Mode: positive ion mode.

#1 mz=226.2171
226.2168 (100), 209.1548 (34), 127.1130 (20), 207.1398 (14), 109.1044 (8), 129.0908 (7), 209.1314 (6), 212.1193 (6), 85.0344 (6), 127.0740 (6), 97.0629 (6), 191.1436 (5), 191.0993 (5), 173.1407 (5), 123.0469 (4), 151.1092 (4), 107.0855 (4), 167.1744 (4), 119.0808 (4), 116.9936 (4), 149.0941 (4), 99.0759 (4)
By mass alone: 127.1130 C8H15O+. No confident formula. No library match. It comes off at 349 s.

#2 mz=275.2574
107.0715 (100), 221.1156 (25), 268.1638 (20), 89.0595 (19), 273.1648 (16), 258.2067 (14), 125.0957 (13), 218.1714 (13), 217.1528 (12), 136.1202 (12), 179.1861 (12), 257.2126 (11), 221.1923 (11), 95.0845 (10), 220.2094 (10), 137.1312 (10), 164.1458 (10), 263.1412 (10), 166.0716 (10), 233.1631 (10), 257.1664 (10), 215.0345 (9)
Ion formula probably C16H35O3+. It comes off at 360 s.

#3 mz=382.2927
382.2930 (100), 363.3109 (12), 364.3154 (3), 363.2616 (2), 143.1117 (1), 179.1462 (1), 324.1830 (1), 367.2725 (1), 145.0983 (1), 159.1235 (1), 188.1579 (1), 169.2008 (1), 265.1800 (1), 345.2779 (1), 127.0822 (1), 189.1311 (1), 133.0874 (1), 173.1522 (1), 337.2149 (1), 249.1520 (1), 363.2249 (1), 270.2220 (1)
By mass alone: 159.1235 C6H15N4O+. No confident formula. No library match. It comes off at 366 s.

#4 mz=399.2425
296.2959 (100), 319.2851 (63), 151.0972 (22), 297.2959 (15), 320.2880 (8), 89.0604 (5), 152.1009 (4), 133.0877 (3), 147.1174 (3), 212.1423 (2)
Ion C18H39O7S+, likely [M+H]+ of C18H38O7S; structure open. Much of the strong signal is not assigned to this ion. It comes off at 371 s.

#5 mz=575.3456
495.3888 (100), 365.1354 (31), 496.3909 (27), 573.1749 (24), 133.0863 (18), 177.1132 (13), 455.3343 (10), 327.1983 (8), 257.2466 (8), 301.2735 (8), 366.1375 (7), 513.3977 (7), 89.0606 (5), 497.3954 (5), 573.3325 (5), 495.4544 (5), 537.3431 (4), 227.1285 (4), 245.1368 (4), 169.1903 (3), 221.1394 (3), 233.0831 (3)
Ion formula probably C26H55O11S+. (p = 0.61). It comes off at 380 s.
Ranked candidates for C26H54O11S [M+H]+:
  CCCCCCCCCCCCOCCOCCOCCOCCOCCOCCOCCOS(=O)(=O)O: 0.52
  other: 0.48
Fragment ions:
  89.0606 C4H9O2+
  133.0863 C6H13O3+
  177.1132 C8H17O4+
  227.1285 C12H19O4+
  257.2466 C16H33O2+
  301.2735 C18H37O3+
  495.3888 C26H55O8+

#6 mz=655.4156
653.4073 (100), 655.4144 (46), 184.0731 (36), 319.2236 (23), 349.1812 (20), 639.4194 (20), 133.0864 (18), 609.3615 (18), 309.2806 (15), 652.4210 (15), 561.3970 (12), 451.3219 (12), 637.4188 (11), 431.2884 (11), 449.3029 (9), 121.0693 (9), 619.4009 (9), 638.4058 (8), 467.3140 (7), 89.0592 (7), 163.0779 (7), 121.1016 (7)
By mass alone: 121.1016 C9H13+, 89.0592 C4H9O2+. No confident formula. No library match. It comes off at 397 s.

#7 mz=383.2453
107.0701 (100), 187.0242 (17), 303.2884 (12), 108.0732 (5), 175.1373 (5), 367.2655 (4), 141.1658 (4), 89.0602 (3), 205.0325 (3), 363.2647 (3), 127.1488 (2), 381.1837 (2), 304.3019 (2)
Likely 2-(2-tetradecoxyethoxy)ethyl hydrogen sulfate, CCCCCCCCCCCCCCOCCOCCOS(=O)(=O)O or a close isomer (C18H38O6S, [M+H]+). Likely class: Organic sulfuric acids and derivatives. (p = 0.72). It comes off at 409 s.
Ranked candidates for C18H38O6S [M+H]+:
  2-(2-tetradecoxyethoxy)ethyl hydrogen sulfate, CCCCCCCCCCCCCCOCCOCCOS(=O)(=O)O: 0.72
  other: 0.28
Fragment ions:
  107.0701 C4H11O3+
  303.2884 C18H39O3+

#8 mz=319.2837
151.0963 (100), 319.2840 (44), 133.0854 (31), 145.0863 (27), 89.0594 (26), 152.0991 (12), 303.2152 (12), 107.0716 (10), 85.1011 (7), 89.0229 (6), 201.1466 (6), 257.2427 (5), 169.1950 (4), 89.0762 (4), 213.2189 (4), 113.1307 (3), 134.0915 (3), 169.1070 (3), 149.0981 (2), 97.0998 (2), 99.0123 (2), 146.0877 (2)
Ion C18H39O4+, likely [M+H]+ of C18H38O4; structure open. Likely class: Organooxygen compounds. (p = 0.93). It comes off at 415 s.
Ranked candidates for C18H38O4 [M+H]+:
  Triethylene Glycol Monododecyl Ether, CCCCCCCCCCCCOCCOCCOCCO: 0.30
  other: 0.70
Fragment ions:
  85.1011 C6H13+
  89.0229 C3H5O3+
  107.0716 C4H11O3+
  145.0863 C7H13O3+
  151.0963 C6H15O4+
  169.1950 C12H25+
  319.2840 C18H39O4+ (precursor)

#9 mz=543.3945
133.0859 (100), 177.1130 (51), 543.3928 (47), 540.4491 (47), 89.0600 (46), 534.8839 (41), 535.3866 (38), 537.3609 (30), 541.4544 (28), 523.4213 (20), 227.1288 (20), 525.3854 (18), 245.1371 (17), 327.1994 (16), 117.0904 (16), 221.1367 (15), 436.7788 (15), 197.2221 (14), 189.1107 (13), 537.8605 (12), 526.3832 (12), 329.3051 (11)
Losses from the precursor: H2O to 525.3854. By mass alone: 89.0600 C4H9O2+. No confident formula. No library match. It comes off at 440 s.

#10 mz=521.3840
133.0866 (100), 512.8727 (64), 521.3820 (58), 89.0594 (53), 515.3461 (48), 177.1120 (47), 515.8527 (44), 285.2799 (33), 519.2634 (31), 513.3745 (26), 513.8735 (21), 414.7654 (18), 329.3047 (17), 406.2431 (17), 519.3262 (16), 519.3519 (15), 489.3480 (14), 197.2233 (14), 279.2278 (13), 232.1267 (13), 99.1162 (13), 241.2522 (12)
By mass alone: 99.1162 C7H15+, 89.0594 C4H9O2+. No confident formula. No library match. It comes off at 441 s.

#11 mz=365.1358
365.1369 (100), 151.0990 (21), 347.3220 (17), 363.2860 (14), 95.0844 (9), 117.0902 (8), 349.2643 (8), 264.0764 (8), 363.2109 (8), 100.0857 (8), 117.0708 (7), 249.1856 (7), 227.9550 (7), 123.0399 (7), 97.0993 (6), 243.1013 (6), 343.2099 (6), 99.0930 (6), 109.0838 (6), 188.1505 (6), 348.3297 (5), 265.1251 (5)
By mass alone: 117.0708 C9H9+, 99.0930 C5H11N2+. No confident formula. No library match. It comes off at 441 s.

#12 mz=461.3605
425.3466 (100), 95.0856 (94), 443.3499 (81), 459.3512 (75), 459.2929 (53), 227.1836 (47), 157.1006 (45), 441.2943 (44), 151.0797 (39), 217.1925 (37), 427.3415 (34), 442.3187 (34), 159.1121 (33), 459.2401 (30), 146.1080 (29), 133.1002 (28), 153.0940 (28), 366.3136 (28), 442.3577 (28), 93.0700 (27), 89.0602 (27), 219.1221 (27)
Ion formula probably C29H49O4+. It comes off at 450 s.

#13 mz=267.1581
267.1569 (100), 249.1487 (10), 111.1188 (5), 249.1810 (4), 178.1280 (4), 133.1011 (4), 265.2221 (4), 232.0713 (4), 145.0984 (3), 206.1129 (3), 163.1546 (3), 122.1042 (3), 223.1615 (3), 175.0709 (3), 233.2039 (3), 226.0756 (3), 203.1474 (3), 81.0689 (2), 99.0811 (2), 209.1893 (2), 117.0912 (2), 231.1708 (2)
Losses from the precursor: H2O to 249.1487. By mass alone: 163.1546 C6H19N4O+, 133.1011 C10H13+. No confident formula. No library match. It comes off at 464 s.

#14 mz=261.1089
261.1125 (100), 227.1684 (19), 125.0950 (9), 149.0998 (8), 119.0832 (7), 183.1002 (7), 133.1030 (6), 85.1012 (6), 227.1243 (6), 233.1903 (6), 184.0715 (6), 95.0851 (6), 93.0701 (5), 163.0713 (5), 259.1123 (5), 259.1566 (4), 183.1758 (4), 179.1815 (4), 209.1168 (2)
By mass alone: 93.0701 C7H9+, 85.1012 C6H13+. No confident formula. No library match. It comes off at 464 s.

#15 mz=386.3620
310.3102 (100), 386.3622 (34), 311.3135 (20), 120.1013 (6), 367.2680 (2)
Formula candidates: C23H48NO3+ (score 0.65, explains 42%). Top candidate: [M+H]+ of C23H47NO3. If C23H48NO3+: peaks explained: 310.3102 C20H40NO+, 120.1013 C5H14NO2+. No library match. It comes off at 467 s.

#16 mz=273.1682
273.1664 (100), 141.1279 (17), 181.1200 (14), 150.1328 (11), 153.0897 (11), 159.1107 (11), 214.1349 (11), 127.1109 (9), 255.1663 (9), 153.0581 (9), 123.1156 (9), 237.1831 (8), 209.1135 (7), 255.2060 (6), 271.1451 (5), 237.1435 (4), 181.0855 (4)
Losses from the precursor: C5H8O4 to 141.1279, C6H10O4 to 127.1109. No confident formula. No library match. It comes off at 468 s.

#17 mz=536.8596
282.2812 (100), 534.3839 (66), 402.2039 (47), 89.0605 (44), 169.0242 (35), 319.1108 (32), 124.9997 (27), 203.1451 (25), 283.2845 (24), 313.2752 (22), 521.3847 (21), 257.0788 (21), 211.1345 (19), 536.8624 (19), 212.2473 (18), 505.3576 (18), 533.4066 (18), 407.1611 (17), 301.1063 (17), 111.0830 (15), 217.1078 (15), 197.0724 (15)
By mass alone: 169.0242 C6H5N2O4+, 89.0605 C4H9O2+. No confident formula. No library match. It comes off at 504 s.

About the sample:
Species named by the depositors: Homo sapiens
MS platform: maXis
Preparation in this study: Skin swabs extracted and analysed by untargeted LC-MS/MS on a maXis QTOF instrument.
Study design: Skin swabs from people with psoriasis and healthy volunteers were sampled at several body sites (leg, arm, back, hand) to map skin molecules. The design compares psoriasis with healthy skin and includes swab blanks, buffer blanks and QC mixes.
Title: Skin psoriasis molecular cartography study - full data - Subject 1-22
